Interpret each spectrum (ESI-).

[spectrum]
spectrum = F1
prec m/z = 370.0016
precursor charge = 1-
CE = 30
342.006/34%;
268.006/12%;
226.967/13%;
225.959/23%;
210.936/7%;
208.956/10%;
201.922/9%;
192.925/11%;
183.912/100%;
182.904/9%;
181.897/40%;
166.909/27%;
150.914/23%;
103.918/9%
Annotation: Reads as inorganic or metal-containing ion. Confidence 0.80. tR 46.9 min.

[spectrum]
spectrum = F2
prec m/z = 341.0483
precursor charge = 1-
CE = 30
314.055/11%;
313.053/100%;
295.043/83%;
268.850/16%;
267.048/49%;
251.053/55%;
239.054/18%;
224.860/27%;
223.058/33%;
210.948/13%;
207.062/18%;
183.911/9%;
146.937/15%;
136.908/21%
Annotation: Precursor loses CO to 313.053, CH2O2 to 295.043, C2H2O3 to 267.048. Ranked ion formulas (unconfirmed): C9H13N2O12- (47% of fragment height). tR 47.1 min.

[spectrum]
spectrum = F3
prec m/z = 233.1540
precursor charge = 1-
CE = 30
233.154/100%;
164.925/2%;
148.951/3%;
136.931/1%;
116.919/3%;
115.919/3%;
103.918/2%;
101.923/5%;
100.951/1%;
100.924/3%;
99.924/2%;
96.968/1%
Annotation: Reads as inorganic or metal-containing ion. Confidence 0.80. tR 47.2 min.

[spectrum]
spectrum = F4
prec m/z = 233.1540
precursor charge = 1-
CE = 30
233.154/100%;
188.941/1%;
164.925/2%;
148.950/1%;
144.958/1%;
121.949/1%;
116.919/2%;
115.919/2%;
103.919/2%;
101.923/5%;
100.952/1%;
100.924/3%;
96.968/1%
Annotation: Reads as inorganic or metal-containing ion. Confidence 0.80. tR 47.7 min.

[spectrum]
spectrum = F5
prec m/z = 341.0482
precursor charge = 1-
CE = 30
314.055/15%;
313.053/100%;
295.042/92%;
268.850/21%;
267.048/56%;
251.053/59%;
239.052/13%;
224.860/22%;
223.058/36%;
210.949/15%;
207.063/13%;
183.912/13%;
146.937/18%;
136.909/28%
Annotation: Precursor loses CO to 313.053, C2H2O3 to 267.048. Ranked ion formulas (unconfirmed): C9H13N2O12- (56% of fragment height). tR 47.4 min.

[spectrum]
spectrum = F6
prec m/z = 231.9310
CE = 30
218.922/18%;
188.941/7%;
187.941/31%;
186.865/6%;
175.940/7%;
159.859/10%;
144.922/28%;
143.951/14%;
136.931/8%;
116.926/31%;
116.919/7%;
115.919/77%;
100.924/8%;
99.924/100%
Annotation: Reads as inorganic or metal-containing ion. Confidence 0.80. tR 47.6 min.

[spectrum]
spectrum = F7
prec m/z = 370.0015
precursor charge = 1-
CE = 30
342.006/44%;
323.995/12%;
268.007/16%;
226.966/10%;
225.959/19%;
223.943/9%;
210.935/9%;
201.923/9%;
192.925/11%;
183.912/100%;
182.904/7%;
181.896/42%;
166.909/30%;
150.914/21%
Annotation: Reads as inorganic or metal-containing ion. Confidence 0.80. tR 47.2 min.

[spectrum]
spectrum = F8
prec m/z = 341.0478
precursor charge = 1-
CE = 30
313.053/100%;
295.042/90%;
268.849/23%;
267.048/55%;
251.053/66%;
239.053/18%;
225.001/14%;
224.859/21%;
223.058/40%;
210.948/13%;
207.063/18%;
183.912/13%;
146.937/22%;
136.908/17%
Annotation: Precursor loses CO to 313.053, CH2O2 to 295.042, C2H2O3 to 267.048. Ranked ion formulas (unconfirmed): C9H13N2O12- (54% of fragment height). Assuming C9H13N2O12-: fragments: 313.053 C8H13N2O11-, 295.042 C8H11N2O10-, 267.048 C7H11N2O9-, 251.053 C7H11N2O8-, 239.053 C6H11N2O8-, 225.001 C4H5N2O9-, 223.058 C6H11N2O7-, 207.063 C6H11N2O6-. tR 47.7 min.

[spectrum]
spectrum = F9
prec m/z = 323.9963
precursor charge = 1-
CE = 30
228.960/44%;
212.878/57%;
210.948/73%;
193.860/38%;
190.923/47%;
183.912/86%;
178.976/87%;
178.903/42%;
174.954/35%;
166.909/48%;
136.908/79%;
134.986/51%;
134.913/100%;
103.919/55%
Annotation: Reads as inorganic or metal-containing ion. Confidence 0.80. tR 48.0 min.

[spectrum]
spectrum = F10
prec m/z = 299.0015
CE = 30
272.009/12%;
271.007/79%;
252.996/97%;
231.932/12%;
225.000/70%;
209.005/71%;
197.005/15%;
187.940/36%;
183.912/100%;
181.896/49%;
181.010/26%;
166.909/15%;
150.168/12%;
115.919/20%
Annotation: Precursor loses CO to 271.007, CH2O2 to 252.996. tR 47.5 min.

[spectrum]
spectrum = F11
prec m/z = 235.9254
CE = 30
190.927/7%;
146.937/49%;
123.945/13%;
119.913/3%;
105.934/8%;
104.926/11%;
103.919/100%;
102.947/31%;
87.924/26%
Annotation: Reads as inorganic or metal-containing ion. Confidence 0.80. tR 48.3 min.

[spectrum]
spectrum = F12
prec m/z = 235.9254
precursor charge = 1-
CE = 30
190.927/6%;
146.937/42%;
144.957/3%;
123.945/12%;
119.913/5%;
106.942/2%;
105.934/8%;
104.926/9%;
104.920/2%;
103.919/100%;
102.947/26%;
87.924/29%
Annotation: Reads as inorganic or metal-containing ion. Confidence 0.80. tR 48.0 min.

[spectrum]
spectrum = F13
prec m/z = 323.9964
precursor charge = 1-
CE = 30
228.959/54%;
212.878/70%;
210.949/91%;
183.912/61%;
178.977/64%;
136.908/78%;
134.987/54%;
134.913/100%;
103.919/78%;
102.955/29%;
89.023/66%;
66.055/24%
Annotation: Reads as inorganic or metal-containing ion. Confidence 0.80. tR 47.4 min.

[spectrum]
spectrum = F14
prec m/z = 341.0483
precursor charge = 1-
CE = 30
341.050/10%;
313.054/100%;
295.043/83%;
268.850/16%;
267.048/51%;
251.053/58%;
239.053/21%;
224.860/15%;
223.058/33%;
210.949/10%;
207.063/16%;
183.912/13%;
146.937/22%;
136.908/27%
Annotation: Precursor loses CO to 313.054, CH2O2 to 295.043, C2H2O3 to 267.048. Ranked ion formulas (unconfirmed): C9H13N2O12- (52% of fragment height). tR 48.5 min.

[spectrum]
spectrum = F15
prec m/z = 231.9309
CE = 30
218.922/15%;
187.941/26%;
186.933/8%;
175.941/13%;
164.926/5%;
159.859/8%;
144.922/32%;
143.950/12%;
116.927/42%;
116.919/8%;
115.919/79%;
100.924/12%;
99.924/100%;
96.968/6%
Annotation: Reads as inorganic or metal-containing ion. Confidence 0.80. tR 48.4 min.

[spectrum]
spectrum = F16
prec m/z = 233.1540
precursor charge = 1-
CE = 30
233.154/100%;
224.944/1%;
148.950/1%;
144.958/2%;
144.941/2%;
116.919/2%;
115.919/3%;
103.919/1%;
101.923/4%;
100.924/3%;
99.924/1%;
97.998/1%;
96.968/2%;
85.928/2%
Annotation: Reads as inorganic or metal-containing ion. Confidence 0.80. tR 48.0 min.

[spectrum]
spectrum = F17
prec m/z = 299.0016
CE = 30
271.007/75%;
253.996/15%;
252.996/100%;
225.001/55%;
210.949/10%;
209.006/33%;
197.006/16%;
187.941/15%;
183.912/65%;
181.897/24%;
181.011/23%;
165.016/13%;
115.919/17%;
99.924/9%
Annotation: Precursor loses CO to 271.007, C2H2O3 to 225.001. tR 47.0 min.

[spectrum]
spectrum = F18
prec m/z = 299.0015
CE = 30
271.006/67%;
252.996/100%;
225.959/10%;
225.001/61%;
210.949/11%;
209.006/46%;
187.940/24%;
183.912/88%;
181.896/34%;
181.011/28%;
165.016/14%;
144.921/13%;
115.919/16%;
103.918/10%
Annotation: Precursor loses CH2O2 to 252.996, C2H2O3 to 225.001. tR 48.1 min.

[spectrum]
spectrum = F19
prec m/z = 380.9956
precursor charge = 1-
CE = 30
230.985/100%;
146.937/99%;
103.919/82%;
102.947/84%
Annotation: Reads as inorganic or metal-containing ion. Confidence 0.80. tR 47.9 min.

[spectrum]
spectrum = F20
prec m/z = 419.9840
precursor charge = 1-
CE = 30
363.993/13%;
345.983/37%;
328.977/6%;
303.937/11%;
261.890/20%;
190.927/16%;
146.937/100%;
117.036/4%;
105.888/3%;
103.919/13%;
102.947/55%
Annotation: Reads as inorganic or metal-containing ion. Confidence 0.80. tR 47.5 min.

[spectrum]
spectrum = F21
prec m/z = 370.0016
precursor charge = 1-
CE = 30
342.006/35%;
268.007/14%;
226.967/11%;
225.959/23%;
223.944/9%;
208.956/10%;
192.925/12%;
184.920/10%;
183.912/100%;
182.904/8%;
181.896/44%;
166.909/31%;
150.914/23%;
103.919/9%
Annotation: Reads as inorganic or metal-containing ion. Confidence 0.80. tR 48.3 min.

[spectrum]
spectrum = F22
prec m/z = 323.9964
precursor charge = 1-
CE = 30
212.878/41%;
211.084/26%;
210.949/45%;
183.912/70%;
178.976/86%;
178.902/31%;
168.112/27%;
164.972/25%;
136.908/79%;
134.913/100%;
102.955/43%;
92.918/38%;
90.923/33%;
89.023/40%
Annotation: Reads as inorganic or metal-containing ion. Confidence 0.80. tR 46.9 min.

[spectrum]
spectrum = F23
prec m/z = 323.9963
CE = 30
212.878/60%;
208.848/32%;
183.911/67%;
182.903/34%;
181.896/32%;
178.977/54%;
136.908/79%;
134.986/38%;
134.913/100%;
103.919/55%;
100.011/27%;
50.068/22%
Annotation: Reads as inorganic or metal-containing ion. Confidence 0.80. tR 48.3 min.

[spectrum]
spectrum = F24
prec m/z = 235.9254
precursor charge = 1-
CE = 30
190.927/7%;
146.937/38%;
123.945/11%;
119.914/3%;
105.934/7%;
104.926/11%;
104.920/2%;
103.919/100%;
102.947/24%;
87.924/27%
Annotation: Reads as inorganic or metal-containing ion. Confidence 0.80. tR 47.2 min.

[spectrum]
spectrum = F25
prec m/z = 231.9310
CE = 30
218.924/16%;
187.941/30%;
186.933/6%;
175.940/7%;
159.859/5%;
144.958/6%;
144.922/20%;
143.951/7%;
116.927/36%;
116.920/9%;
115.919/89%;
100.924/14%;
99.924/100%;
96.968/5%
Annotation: Reads as inorganic or metal-containing ion. Confidence 0.80. tR 48.1 min.

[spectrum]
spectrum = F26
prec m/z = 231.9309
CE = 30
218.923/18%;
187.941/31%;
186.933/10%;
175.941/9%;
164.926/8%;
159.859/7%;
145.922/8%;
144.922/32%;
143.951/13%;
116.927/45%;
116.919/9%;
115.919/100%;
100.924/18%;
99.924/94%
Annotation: Reads as inorganic or metal-containing ion. Confidence 0.80. tR 47.3 min.

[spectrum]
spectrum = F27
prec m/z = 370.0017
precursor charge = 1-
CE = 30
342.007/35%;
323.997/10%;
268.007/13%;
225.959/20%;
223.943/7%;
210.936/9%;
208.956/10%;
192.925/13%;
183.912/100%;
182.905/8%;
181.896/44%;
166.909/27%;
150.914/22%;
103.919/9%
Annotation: Reads as inorganic or metal-containing ion. Confidence 0.80. tR 47.7 min.

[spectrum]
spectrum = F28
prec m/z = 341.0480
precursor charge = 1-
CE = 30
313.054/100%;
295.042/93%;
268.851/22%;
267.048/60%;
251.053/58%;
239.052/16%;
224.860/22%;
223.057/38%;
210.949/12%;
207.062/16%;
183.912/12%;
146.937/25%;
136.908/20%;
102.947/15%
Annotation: Precursor loses CO to 313.054, C2H2O3 to 267.048. Ranked ion formulas (unconfirmed): C9H13N2O12- (49% of fragment height). Assuming C9H13N2O12-: assigned ions: 313.054 C8H13N2O11-, 295.042 C8H11N2O10-, 267.048 C7H11N2O9-, 251.053 C7H11N2O8-, 239.052 C6H11N2O8-, 223.057 C6H11N2O7-, 207.062 C6H11N2O6-. tR 47.9 min.

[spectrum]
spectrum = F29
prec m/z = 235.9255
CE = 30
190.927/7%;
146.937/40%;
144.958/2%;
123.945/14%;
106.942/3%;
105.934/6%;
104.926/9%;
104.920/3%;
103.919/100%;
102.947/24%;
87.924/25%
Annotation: Reads as inorganic or metal-containing ion. Confidence 0.80. tR 47.5 min.

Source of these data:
Organism listed for the study: Reticulitermes speratus
Acquired on: Q Exactive
Sample metadata: tissue: Soldier midgut content; isolate: SMC_MT548; organism: Reticulitermes speratus
